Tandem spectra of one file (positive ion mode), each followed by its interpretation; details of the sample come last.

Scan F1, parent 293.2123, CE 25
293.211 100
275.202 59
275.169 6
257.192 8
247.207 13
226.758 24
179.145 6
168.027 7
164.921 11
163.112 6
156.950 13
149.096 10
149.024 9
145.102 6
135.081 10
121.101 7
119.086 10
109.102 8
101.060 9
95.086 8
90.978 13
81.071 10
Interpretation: Precursor loses 2 H2O to 257.192, CH2O2 to 247.207. Low-mass fragments fit 119.086 C9H11+, 109.102 C8H13+, 101.060 C5H9O2+, 95.086 C7H11+, 81.071 C6H9+. RT 14.2 min.

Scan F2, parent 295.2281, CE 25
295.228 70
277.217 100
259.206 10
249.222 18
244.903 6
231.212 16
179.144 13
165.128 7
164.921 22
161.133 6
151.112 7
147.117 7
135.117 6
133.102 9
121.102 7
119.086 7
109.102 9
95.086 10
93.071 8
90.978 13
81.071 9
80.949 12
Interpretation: Ion formula C18H31O3+; adduct and structure open. RT 14.2 min.

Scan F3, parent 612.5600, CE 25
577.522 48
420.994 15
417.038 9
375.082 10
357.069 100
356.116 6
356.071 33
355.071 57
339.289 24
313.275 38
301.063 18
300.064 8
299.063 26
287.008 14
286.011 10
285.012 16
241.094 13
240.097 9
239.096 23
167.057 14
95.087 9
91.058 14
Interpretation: Ion formula C37H74NO5+; adduct and structure open. Much of the strong signal is not assigned to this ion. The spectrum may be mixed. RT 14.3 min.

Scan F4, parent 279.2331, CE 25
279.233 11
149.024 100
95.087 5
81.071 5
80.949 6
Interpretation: Ion formula C18H31O2+; adduct and structure open. Much of the strong signal is not assigned to this ion. The spectrum may be mixed. RT 14.3 min.

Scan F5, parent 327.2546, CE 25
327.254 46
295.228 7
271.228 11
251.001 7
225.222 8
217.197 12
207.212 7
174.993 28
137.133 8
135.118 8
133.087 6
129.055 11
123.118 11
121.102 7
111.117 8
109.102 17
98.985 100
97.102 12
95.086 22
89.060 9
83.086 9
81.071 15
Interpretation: Ion formula C19H35O4+; adduct and structure open. A better scan would help confirm this. RT 14.3 min.

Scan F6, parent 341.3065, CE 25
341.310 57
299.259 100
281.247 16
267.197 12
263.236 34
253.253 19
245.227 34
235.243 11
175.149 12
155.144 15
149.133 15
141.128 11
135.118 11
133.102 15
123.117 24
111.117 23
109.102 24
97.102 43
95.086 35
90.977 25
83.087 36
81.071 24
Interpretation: Low-mass fragments fit 141.128 C9H17O+, 135.118 C10H15+, 133.102 C10H13+, 123.117 C9H15+, 111.117 C8H15+, 109.102 C8H13+, 97.102 C7H13+, 95.086 C7H11+, 83.087 C6H11+, 81.071 C6H9+. RT 14.2 min.

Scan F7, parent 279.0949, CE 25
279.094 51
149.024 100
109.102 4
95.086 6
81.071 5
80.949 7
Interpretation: Ion formula C18H16OP+; adduct and structure open. Much of the strong signal is not assigned to this ion. The spectrum may be mixed. RT 14.3 min.

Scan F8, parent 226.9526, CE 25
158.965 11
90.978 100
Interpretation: Likely salt cluster ion: C3HO4F3Na3+. RT 14.2 min.

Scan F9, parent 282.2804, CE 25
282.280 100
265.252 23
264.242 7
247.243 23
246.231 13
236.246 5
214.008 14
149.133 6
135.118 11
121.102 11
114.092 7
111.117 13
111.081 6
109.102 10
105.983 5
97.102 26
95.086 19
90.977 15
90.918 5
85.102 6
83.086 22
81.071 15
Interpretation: Ion formula C18H36NO+; adduct and structure open. RT 14.3 min.
Annotated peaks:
  282.280: precursor
  149.133: C11H17+ (loss of C7H19NO)
  135.118: C10H15+ (loss of C8H21NO)
  114.092: C6H12NO+ (loss of C12H24)
  111.117: C8H15+ (loss of C10H21NO)
  111.081: C7H11O+ (loss of C11H25N)
  109.102: C8H13+ (loss of C10H23NO)
  97.102: C7H13+ (loss of C11H23NO)
  95.086: C7H11+ (loss of C11H25NO)
  85.102: C6H13+ (loss of C12H23NO)
  83.086: C6H11+ (loss of C12H25NO)
  81.071: C6H9+

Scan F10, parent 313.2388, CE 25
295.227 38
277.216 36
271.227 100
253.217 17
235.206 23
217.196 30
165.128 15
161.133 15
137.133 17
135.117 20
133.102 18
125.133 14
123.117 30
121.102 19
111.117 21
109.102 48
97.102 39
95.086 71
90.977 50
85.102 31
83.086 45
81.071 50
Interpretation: Ion formula C18H33O4+; adduct and structure open. The spectrum may be mixed. RT 14.2 min.
Annotated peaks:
  165.128: C11H17O+ (loss of C7H16O3)
  137.133: C10H17+ (loss of C8H16O4)
  135.117: C10H15+ (loss of C8H18O4)
  133.102: C10H13+ (loss of C8H20O4)
  125.133: C9H17+ (loss of C9H16O4)
  123.117: C9H15+ (loss of C9H18O4)
  111.117: C8H15+
  109.102: C8H13+
  97.102: C7H13+
  95.086: C7H11+
  85.102: C6H13+
  83.086: C6H11+
  81.071: C6H9+

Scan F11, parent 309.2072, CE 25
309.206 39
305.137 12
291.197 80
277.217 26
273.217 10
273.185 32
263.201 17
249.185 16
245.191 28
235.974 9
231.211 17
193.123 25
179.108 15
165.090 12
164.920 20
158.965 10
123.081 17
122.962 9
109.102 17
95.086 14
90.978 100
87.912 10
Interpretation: Ion formula probably C18H29O4+. The call may need more than this one scan. RT 14.2 min.

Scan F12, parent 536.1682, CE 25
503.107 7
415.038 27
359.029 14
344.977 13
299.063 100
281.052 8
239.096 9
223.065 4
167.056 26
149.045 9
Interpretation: Reads as siloxane background ion. RT 14.3 min.

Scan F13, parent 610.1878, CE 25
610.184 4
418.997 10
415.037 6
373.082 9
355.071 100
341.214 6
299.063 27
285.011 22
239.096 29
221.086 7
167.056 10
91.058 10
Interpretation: Reads as siloxane background ion. RT 14.3 min.

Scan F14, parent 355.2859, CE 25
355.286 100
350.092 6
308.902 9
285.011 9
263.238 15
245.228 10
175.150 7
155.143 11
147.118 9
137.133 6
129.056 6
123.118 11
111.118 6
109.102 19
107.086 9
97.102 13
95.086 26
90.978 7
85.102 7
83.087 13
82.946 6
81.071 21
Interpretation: Ion formula C21H39O4+; adduct and structure open. RT 14.3 min.
Annotated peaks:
  355.286: precursor
  245.228: C18H29+ (loss of C3H10O4)
  175.150: C13H19+ (loss of C8H20O4)
  147.118: C11H15+
  137.133: C10H17+
  129.056: C6H9O3+
  123.118: C9H15+
  111.118: C8H15+
  109.102: C8H13+
  107.086: C8H11+
  97.102: C7H13+
  95.086: C7H11+
  85.102: C6H13+
  83.087: C6H11+
  81.071: C6H9+

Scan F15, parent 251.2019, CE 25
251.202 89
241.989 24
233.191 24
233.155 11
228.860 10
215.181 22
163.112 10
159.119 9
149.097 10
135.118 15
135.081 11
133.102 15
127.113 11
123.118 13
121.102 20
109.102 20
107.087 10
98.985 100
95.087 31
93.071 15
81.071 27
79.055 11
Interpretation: Ion formula C16H27O2+; adduct and structure open. RT 14.3 min.
Annotated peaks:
  251.202: precursor
  233.191: C16H25O+ (loss of H2O)
  215.181: C16H23+ (loss of 2 H2O)
  163.112: C11H15O+ (loss of C5H12O)
  149.097: C10H13O+ (loss of C6H14O)
  135.118: C10H15+ (loss of C6H12O2)
  135.081: C9H11O+ (loss of C7H16O)
  133.102: C10H13+ (loss of C6H14O2)
  127.113: C8H15O+ (loss of C8H12O)
  123.118: C9H15+ (loss of C7H12O2)
  109.102: C8H13+ (loss of C8H14O2)
  107.087: C8H11+ (loss of C8H16O2)
  95.087: C7H11+ (loss of C9H16O2)
  93.071: C7H9+ (loss of C9H18O2)
  81.071: C6H9+ (loss of C10H18O2)
  79.055: C6H7+ (loss of C10H20O2)

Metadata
Organism or sample type: Mus musculus
Mass spectrometer: Thermo Q Exactive Plus Orbitrap
This injection: method: positive mode, reversed phase C18; material: liver; genotype: LBP overexpression knock-in (LBP KI/KI); treatment: high-fat diet; time: 16 weeks; chromatography: Reversed phase; ACQUITY UPLC CSH C18 (100 x 2.1mm,1.7um)
Title: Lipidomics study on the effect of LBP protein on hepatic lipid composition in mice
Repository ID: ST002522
